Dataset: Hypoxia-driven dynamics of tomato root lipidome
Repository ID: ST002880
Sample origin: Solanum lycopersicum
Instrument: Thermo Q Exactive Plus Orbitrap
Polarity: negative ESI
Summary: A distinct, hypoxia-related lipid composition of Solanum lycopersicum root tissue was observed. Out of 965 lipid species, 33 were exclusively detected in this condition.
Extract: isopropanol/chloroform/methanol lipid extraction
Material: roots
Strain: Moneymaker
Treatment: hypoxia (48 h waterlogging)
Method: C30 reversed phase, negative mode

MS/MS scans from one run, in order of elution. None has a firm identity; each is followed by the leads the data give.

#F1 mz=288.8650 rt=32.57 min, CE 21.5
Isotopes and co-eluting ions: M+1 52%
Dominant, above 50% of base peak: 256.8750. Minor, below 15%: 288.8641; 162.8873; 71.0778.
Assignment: Likely inorganic or metal-containing ion. A better scan would help confirm this.

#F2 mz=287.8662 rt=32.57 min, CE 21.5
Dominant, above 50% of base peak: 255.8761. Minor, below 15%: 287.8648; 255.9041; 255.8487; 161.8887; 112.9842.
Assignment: Likely inorganic or metal-containing ion. A better scan would help confirm this.

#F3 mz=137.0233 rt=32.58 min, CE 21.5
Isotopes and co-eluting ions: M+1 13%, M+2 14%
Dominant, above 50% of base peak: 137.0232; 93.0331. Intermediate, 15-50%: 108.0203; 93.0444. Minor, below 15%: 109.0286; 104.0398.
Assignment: Losses from the precursor: CO to 109.0286, CO2 to 93.0331.
